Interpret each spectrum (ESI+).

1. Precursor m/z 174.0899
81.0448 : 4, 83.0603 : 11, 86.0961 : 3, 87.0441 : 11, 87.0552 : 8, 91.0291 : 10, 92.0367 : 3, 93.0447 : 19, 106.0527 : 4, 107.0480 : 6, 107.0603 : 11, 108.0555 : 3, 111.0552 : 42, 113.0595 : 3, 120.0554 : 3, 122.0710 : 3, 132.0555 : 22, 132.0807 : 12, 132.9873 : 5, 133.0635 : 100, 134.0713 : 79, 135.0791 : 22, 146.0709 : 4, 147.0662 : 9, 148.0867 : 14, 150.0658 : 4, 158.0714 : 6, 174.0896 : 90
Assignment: Fragments with one fitting formula: 158.0714 C9H8N3+, 147.0662 C7H7N4+, 134.0713 C7H8N3+, 132.0807 C9H10N+, 132.0555 C7H6N3+, 107.0603 C6H7N2+. No confident formula. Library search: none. RT = 11.1 min

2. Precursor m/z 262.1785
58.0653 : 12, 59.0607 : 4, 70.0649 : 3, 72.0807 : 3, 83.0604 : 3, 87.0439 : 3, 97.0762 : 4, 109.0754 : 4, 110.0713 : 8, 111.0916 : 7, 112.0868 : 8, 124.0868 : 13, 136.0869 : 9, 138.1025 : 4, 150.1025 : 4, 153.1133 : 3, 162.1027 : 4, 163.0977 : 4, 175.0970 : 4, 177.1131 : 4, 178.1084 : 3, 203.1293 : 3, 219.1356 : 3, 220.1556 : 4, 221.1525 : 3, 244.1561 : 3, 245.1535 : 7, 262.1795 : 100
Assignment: Fragments with one fitting formula: 163.0977 C8H11N4+, 153.1133 C7H13N4+, 112.0868 C5H10N3+, 111.0916 C6H11N2+, 97.0762 C5H9N2+, 87.0439 C4H7O2+, 83.0604 C4H7N2+, 72.0807 C4H10N+, 70.0649 C4H8N+, 59.0607 C2H7N2+, 58.0653 C3H8N+. Commonly read as 70.0649 (proline immonium), though other structures fit. No confident formula. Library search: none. RT = 11.0 min

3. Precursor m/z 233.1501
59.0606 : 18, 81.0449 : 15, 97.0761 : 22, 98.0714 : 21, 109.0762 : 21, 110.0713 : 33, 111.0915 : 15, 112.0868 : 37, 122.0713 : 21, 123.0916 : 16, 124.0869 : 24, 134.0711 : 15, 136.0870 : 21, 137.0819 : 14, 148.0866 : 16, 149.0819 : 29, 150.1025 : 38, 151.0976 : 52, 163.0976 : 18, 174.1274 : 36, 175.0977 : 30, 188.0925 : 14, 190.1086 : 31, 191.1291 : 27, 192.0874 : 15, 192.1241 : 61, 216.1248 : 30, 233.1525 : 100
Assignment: Precursor loses C2H7N to 188.0925. Fragments with one fitting formula: 174.1274 C12H16N+, 163.0976 C8H11N4+, 151.0976 C7H11N4+, 150.1025 C8H12N3+, 149.0819 C7H9N4+, 148.0866 C8H10N3+, 137.0819 C6H9N4+, 136.0870 C7H10N3+, 134.0711 C7H8N3+, 124.0869 C6H10N3+, 122.0713 C6H8N3+, 112.0868 C5H10N3+, 111.0915 C6H11N2+, 110.0713 C5H8N3+, 98.0714 C4H8N3+, 97.0761 C5H9N2+, 59.0606 C2H7N2+. Commonly read as 110.0713 (histidine immonium), though other structures fit. Tentative formulas, best first: C11H17N6+ (score 0.29, explains 94%). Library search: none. RT = 11.1 min

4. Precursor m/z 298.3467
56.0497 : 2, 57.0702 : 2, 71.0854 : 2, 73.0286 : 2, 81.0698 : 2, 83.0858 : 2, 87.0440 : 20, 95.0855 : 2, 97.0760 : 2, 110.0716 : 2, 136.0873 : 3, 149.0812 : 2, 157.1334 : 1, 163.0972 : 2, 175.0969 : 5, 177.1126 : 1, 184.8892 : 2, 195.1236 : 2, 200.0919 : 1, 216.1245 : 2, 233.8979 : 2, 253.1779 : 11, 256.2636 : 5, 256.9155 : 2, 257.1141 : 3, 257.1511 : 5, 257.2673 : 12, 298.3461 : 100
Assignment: Best ion formula, uncertain: C20H44N+. The call may need more than this one scan. RT = 10.9 min

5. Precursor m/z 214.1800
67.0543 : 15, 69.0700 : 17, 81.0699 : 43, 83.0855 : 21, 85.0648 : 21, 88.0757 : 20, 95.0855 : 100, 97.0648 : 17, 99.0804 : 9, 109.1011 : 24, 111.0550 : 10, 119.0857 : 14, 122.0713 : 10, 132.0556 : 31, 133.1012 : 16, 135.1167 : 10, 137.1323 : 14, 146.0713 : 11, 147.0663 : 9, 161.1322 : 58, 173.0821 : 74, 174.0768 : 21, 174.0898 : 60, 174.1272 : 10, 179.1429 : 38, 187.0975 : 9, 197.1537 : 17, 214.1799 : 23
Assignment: Ion C12H24NO2+, likely [M+NH4]+ of C12H20O2; structure open. Estimated probability 0.76. RT = 10.9 min.
Fragment ions: 67.0543 C5H7+ | 69.0700 C5H9+ | 81.0699 C6H9+ | 83.0855 C6H11+ | 85.0648 C5H9O+ | 95.0855 C7H11+ | 97.0648 C6H9O+ | 99.0804 C6H11O+ | 109.1011 C8H13+ | 119.0857 C9H11+ | 133.1012 C10H13+ | 135.1167 C10H15+ | 137.1323 C10H17+ | 161.1322 C12H17+ | 179.1429 C12H19O+ | 197.1537 C12H21O2+ | 214.1799 precursor

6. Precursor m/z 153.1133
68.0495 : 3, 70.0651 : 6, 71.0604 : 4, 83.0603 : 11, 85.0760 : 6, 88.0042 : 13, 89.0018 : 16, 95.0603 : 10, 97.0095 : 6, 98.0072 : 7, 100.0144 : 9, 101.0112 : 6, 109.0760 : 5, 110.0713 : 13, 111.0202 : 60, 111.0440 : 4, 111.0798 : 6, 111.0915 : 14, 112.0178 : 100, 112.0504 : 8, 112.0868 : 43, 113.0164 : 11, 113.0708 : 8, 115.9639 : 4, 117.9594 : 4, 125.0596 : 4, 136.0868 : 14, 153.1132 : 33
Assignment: Ion formula C7H13N4+; adduct and structure open. Much of the strong signal is not assigned to this ion. RT = 11.0 min

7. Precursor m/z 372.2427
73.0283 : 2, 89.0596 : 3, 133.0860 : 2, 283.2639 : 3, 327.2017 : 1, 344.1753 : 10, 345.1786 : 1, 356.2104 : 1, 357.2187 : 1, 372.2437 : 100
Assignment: Best ion formula, uncertain: C25H30N3+. RT = 10.9 min

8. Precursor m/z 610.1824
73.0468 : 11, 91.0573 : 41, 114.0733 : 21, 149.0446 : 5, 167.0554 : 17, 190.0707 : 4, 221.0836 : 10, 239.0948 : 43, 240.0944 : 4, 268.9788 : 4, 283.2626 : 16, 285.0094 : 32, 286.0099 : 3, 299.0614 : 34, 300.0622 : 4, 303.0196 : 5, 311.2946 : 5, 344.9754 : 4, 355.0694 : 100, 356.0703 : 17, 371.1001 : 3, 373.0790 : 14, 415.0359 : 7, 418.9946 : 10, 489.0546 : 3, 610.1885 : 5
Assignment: Likely siloxane background ion. Estimated probability 0.95. RT = 11.0 min

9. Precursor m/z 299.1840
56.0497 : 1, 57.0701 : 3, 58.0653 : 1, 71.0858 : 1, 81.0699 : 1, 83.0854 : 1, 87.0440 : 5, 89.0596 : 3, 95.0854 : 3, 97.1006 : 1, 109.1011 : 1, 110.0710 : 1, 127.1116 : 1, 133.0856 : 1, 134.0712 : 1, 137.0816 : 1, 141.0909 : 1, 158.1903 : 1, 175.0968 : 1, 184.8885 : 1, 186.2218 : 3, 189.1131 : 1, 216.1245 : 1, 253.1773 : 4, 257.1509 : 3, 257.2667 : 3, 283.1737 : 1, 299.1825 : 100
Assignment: Precursor loses CH2O2 to 253.1773. Fragments with one fitting formula: 141.0909 C8H13O2+, 134.0712 C7H8N3+, 133.0856 C6H13O3+, 127.1116 C8H15O+, 110.0710 C5H8N3+, 109.1011 C8H13+, 97.1006 C7H13+, 95.0854 C7H11+, 89.0596 C4H9O2+, 87.0440 C4H7O2+, 83.0854 C6H11+, 81.0699 C6H9+, 71.0858 C5H11+, 58.0653 C3H8N+, 57.0701 C4H9+, 56.0497 C3H6N+. Commonly read as 133.0856 (polyethylene glycol unit), 110.0710 (histidine immonium), 89.0596 (polyethylene glycol unit), though other structures fit. No confident formula. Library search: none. RT = 10.9 min

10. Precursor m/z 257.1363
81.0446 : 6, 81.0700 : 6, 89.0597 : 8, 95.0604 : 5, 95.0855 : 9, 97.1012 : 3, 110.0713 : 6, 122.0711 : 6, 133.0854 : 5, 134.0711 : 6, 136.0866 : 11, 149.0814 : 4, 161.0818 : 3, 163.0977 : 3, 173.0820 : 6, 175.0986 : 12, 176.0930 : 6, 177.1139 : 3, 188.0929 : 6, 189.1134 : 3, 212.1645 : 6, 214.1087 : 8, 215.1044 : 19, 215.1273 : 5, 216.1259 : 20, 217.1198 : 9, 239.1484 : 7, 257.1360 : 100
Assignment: Fragments with one fitting formula: 163.0977 C8H11N4+, 161.0818 C8H9N4+, 136.0866 C7H10N3+, 134.0711 C7H8N3+, 122.0711 C6H8N3+, 110.0713 C5H8N3+, 97.1012 C7H13+, 95.0855 C7H11+, 95.0604 C5H7N2+, 89.0597 C4H9O2+, 81.0700 C6H9+, 81.0446 C4H5N2+. Commonly read as 110.0713 (histidine immonium), 89.0597 (polyethylene glycol unit), though other structures fit. No confident formula. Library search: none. RT = 10.9 min

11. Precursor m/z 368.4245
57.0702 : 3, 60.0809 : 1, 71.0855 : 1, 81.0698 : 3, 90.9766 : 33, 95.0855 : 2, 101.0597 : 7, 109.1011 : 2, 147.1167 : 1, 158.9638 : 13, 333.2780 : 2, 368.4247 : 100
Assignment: Best ion formula, uncertain: C25H54N+. The call may need more than this one scan. RT = 11.1 min

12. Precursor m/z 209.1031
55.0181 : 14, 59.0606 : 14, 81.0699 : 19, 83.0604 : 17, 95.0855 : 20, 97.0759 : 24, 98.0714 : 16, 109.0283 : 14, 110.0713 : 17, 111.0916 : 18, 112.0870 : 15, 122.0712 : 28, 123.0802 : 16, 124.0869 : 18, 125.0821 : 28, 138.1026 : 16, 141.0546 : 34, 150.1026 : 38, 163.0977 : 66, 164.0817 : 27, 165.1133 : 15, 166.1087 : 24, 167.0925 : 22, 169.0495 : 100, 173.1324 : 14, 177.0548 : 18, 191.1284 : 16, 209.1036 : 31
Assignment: Ion C9H13N4O2+, likely [M+H]+ of C9H12N4O2; structure open. A better scan would help confirm this. Estimated probability 0.73. RT = 11.1 min.
Fragment ions: 55.0181 C3H3O+ | 59.0606 C2H7N2+ | 81.0699 C6H9+ | 83.0604 C4H7N2+ | 95.0855 C7H11+ | 97.0759 C5H9N2+ | 98.0714 C4H8N3+ | 109.0283 C6H5O2+ | 110.0713 C5H8N3+ | 111.0916 C6H11N2+ | 112.0870 C5H10N3+ | 122.0712 C6H8N3+ | 124.0869 C6H10N3+ | 125.0821 C5H9N4+ | 138.1026 C7H12N3+ | 150.1026 C8H12N3+ | 163.0977 C8H11N4+ | 164.0817 C8H10N3O+ | 165.1133 C8H13N4+ | 167.0925 C7H11N4O+ | 209.1036 precursor

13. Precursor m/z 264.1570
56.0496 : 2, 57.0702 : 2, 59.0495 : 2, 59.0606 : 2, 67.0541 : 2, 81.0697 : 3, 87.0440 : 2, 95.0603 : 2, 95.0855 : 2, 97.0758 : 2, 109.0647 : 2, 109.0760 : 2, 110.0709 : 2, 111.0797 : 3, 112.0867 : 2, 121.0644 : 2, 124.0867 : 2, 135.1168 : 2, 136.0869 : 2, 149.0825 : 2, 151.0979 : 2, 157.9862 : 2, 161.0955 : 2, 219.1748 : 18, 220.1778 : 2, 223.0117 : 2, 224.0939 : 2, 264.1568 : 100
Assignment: Fragments with one fitting formula: 151.0979 C7H11N4+, 149.0825 C7H9N4+, 135.1168 C10H15+, 112.0867 C5H10N3+, 109.0647 C7H9O+, 97.0758 C5H9N2+, 95.0855 C7H11+, 87.0440 C4H7O2+, 81.0697 C6H9+, 67.0541 C5H7+, 59.0606 C2H7N2+, 59.0495 C3H7O+, 57.0702 C4H9+, 56.0496 C3H6N+. No confident formula. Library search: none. RT = 10.9 min

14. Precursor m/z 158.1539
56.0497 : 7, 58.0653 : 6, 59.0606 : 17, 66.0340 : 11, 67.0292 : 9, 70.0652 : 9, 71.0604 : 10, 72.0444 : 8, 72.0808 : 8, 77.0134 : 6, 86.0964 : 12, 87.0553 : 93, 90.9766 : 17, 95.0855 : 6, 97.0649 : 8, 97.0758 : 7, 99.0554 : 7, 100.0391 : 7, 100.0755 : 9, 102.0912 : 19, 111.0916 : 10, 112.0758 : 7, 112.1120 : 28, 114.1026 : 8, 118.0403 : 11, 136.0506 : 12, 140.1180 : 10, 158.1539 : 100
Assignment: Ion C9H20NO+, likely [M+H]+ of C9H19NO; structure open. RT = 10.9 min

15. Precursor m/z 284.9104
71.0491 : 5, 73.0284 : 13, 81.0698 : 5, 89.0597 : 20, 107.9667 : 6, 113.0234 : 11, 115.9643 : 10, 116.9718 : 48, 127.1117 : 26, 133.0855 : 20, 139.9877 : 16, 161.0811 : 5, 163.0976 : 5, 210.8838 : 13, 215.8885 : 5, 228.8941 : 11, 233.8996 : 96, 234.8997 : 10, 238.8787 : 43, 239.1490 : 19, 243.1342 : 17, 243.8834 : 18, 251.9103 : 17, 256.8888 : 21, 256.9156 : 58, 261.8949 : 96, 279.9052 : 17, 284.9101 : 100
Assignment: Likely inorganic or metal-containing ion. Estimated probability 0.80. RT = 11.1 min

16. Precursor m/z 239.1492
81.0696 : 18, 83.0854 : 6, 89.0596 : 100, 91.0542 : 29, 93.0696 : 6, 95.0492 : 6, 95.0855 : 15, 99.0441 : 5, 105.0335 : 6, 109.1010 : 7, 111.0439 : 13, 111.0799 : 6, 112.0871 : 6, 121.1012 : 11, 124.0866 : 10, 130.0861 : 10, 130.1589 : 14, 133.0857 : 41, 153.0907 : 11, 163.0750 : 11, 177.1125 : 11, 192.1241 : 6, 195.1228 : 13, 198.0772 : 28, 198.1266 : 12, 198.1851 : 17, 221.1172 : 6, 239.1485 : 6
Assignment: Tentatively pentaethylene glycol, OCCOCCOCCOCCOCCO (C10H22O6, [M+H]+). Estimated probability 0.51. RT = 11.0 min.
Fragment ions: 81.0696 C6H9+ | 83.0854 C6H11+ | 89.0596 C4H9O2+ | 91.0542 C7H7+ | 93.0696 C7H9+ | 95.0492 C6H7O+ | 95.0855 C7H11+ | 99.0441 C5H7O2+ | 105.0335 C7H5O+ | 109.1010 C8H13+ | 111.0439 C6H7O2+ | 111.0799 C7H11O+ | 121.1012 C9H13+ | 133.0857 C6H13O3+ | 153.0907 C9H13O2+ | 177.1125 C8H17O4+ | 195.1228 C8H19O5+ | 239.1485 precursor
Ranked candidates for C10H22O6 [M+H]+: 0.51 pentaethylene glycol, OCCOCCOCCOCCOCCO | 0.49 other

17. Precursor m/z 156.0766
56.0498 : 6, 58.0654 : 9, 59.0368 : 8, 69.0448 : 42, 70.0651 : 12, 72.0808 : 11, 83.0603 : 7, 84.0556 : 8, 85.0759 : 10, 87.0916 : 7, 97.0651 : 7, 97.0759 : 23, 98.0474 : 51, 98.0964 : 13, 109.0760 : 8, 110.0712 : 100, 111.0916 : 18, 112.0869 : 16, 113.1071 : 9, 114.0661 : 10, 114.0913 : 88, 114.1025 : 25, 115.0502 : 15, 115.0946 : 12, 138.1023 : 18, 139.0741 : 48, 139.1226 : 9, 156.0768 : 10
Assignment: Tentatively histidine, NC(Cc1c[nH]cn1)C(=O)O (C6H9N3O2, [M+H]+). Estimated probability 0.56. RT = 11.0 min.
Fragment ions: 56.0498 C3H6N+ | 58.0654 C3H8N+ | 69.0448 C3H5N2+ | 70.0651 C4H8N+ | 72.0808 C4H10N+ | 83.0603 C4H7N2+ | 84.0556 C3H6N3+ | 85.0759 C4H9N2+ | 97.0759 C5H9N2+ | 110.0712 C5H8N3+ | 112.0869 C5H10N3+ | 114.0661 C4H8N3O+ | 115.0502 C4H7N2O2+ | 139.0741 C6H9N3O+• | 156.0768 precursor
Ranked candidates for C6H9N3O2 [M+H]+: 0.56 histidine, NC(Cc1c[nH]cn1)C(=O)O | 0.44 other

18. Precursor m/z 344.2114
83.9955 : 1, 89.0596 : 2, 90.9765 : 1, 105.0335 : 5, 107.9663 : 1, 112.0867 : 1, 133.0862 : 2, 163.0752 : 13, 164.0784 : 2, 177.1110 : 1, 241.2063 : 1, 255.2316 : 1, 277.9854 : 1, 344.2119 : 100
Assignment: Fragments with one fitting formula: 133.0862 C6H13O3+, 89.0596 C4H9O2+. Commonly read as 133.0862 (polyethylene glycol unit), 89.0596 (polyethylene glycol unit), though other structures fit. No confident formula. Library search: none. RT = 10.9 min

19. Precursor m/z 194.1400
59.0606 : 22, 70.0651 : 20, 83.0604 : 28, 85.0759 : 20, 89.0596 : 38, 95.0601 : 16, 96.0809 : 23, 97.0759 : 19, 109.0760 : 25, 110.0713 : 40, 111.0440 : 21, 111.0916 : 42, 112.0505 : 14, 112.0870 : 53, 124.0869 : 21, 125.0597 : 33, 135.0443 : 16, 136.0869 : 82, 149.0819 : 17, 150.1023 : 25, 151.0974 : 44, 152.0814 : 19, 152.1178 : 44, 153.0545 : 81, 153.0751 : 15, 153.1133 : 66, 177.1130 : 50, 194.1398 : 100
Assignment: Best ion formula, uncertain: C9H16N5+. Estimated probability 0.88. RT = 11.1 min.
Fragment ions: 59.0606 C2H7N2+ | 70.0651 C4H8N+ | 83.0604 C4H7N2+ | 85.0759 C4H9N2+ | 95.0601 C5H7N2+ | 96.0809 C6H10N+ | 97.0759 C5H9N2+ | 109.0760 C6H9N2+ | 110.0713 C5H8N3+ | 111.0916 C6H11N2+ | 112.0870 C5H10N3+ | 124.0869 C6H10N3+ | 136.0869 C7H10N3+ | 149.0819 C7H9N4+ | 150.1023 C8H12N3+ | 151.0974 C7H11N4+ | 152.1178 C8H14N3+ | 153.1133 C7H13N4+ | 194.1398 precursor

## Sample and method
Source given for the study: built environment
Mass spectrometer: Q Exactive
This injection: method: C18 positive ESI Q Exactive Plus; material: metal surface swab; surface location: garbage_can; extract: 50% ethanol; setting: research building
Project: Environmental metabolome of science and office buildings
